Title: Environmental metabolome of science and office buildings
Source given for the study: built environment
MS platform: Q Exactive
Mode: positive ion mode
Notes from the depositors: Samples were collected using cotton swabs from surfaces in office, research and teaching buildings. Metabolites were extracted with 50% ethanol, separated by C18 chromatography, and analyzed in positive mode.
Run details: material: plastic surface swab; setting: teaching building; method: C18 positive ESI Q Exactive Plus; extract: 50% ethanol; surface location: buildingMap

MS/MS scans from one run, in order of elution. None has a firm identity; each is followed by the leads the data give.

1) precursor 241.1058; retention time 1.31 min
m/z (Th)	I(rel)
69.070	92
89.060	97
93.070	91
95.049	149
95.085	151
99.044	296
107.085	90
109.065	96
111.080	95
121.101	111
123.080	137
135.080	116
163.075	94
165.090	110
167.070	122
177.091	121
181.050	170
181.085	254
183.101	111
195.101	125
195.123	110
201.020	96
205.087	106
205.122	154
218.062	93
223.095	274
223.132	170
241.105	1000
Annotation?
Mass differences fit H2O to 223.095, CH2O2 to 195.101, C2H4O2 to 181.085, C6H10O4 to 95.049. Fragments with one fitting formula: 135.080 C9H11O+, 123.080 C8H11O+, 121.101 C9H13+, 111.080 C7H11O+, 109.065 C7H9O+, 107.085 C8H11+, 99.044 C5H7O2+, 95.085 C7H11+, 95.049 C6H7O+, 93.070 C7H9+, 89.060 C4H9O2+, 69.070 C5H9+. Often a marker: 89.060 (polyethylene glycol unit); isomers are possible.

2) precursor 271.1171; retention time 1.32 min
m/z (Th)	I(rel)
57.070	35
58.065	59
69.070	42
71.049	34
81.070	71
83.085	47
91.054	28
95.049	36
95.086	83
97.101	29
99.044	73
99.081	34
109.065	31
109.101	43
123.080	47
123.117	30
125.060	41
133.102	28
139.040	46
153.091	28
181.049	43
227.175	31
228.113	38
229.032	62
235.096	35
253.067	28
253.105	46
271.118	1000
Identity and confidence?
Likely formula C13H18O6 ([M+H]+, ion C13H19O6+). A better scan would help confirm this.
Annotated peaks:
m/z 57.070 C4H9+
m/z 69.070 C5H9+
m/z 71.049 C4H7O+
m/z 81.070 C6H9+
m/z 83.085 C6H11+
m/z 91.054 C7H7+
m/z 95.049 C6H7O+
m/z 95.086 C7H11+
m/z 97.101 C7H13+
m/z 99.044 C5H7O2+
m/z 99.081 C6H11O+
m/z 109.065 C7H9O+
m/z 109.101 C8H13+
m/z 123.080 C8H11O+
m/z 123.117 C9H15+
m/z 125.060 C7H9O2+
m/z 133.102 C10H13+
m/z 153.091 C9H13O2+
m/z 181.049 C9H9O4+ (loss of C4H10O2)
m/z 235.096 C13H15O4+ (loss of 2 H2O)
m/z 271.118 C13H19O6+ (precursor)

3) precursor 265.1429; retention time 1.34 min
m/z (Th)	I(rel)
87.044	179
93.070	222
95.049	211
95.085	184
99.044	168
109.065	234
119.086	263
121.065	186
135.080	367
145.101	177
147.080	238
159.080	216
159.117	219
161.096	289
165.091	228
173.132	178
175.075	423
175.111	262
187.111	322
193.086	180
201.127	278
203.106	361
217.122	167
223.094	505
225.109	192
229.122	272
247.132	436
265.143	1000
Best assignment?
Likely formula C15H20O4 ([M+H]+, ion C15H21O4+).
Annotated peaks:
m/z 87.044 C4H7O2+
m/z 93.070 C7H9+
m/z 95.049 C6H7O+
m/z 95.085 C7H11+
m/z 99.044 C5H7O2+
m/z 109.065 C7H9O+
m/z 119.086 C9H11+
m/z 121.065 C8H9O+
m/z 135.080 C9H11O+
m/z 145.101 C11H13+
m/z 147.080 C10H11O+
m/z 159.080 C11H11O+
m/z 159.117 C12H15+
m/z 161.096 C11H13O+
m/z 165.091 C10H13O2+
m/z 173.132 C13H17+ (loss of C2H4O4)
m/z 175.075 C11H11O2+ (loss of C4H10O2)
m/z 175.111 C12H15O+ (loss of C3H6O3)
m/z 187.111 C13H15O+ (loss of C2H6O3)
m/z 193.086 C11H13O3+ (loss of C4H8O)
m/z 201.127 C14H17O+ (loss of CH2O2 + H2O)
m/z 203.106 C13H15O2+ (loss of C2H6O2)
m/z 217.122 C14H17O2+ (loss of CH4O2)
m/z 229.122 C15H17O2+ (loss of 2 H2O)
m/z 247.132 C15H19O3+ (loss of H2O)
m/z 265.143 C15H21O4+ (precursor)

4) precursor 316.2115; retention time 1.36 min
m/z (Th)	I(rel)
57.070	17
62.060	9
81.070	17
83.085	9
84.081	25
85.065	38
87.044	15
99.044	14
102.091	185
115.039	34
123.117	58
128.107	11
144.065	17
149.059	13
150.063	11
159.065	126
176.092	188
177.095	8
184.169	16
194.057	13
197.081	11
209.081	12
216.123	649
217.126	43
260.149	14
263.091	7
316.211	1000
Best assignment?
Tentatively COC(=O)CCC(=O)OCCN1C(C)(C)CC(O)CC1(C)C (C16H29NO5, [M+H]+).
Candidates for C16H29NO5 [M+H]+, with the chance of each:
COC(=O)CCC(=O)OCCN1C(C)(C)CC(O)CC1(C)C 65%
C=C(CC(=O)OC)OOCCN1C(C)(C)CC(O)CC1(C)C 6%
COC(=O)CCC(=O)OCCN1C(C)(C)CCC(O)C1(C)C 3%
none of these 26%
Annotated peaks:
m/z 85.065 C5H9O+
m/z 102.091 C5H12NO+
m/z 115.039 C5H7O3+
m/z 123.117 C9H15+
m/z 159.065 C7H11O4+
m/z 176.092 C7H14NO4+
m/z 216.123 C10H18NO4+
m/z 316.211 C16H30NO5+ (precursor)

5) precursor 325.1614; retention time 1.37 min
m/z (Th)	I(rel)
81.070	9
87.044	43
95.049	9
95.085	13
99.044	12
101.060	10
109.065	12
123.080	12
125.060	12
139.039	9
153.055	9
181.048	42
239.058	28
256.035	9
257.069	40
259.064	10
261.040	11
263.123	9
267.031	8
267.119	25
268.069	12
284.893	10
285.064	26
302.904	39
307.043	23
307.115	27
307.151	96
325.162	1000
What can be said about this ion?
Best ion formula, uncertain: C15H26NaO6+.

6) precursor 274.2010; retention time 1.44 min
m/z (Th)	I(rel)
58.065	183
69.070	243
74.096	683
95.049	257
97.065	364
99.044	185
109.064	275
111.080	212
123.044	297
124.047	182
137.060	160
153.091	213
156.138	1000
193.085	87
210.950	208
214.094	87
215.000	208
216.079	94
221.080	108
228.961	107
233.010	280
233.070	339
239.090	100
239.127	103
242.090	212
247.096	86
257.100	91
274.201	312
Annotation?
Best ion formula, uncertain: C14H28NO4+.
Annotated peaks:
m/z 69.070 C5H9+
m/z 95.049 C6H7O+
m/z 97.065 C6H9O+
m/z 99.044 C5H7O2+
m/z 109.064 C7H9O+
m/z 111.080 C7H11O+
m/z 123.044 C7H7O2+
m/z 137.060 C8H9O2+
m/z 156.138 C9H18NO+
m/z 274.201 C14H28NO4+ (precursor)

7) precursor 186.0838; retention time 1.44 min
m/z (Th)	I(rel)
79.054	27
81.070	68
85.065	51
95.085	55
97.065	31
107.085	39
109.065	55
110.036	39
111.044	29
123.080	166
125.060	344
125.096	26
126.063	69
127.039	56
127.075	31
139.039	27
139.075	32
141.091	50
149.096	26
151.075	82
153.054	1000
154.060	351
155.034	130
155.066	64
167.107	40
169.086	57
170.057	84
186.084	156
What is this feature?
Likely formula C9H12O4 ([M+H]+, ion C9H13O4+). The selected precursor is its M+1 isotope peak.

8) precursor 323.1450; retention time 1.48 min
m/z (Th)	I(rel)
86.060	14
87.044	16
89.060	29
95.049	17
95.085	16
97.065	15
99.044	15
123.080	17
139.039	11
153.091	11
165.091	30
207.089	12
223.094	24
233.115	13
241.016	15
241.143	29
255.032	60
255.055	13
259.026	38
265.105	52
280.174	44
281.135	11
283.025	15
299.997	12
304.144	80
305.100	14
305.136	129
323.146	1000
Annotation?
Likely formula C15H24O6 ([M+Na]+, ion C15H24NaO6+).
Annotated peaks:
m/z 87.044 C4H7O2+
m/z 89.060 C4H9O2+
m/z 95.049 C6H7O+
m/z 95.085 C7H11+
m/z 97.065 C6H9O+
m/z 99.044 C5H7O2+
m/z 123.080 C8H11O+
m/z 139.039 C7H7O3+
m/z 153.091 C9H13O2+
m/z 165.091 C10H13O2+
m/z 223.094 C10H16NaO4+
m/z 233.115 C12H18NaO3+ (loss of C3H6O3)
m/z 241.143 C13H21O4+ (loss of C2H3NaO2)
m/z 265.105 C12H18NaO5+ (loss of C3H6O)
m/z 281.135 C13H22NaO5+ (loss of C2H2O)
m/z 305.136 C15H22NaO5+ (loss of H2O)
m/z 323.146 C15H24NaO6+ (precursor)
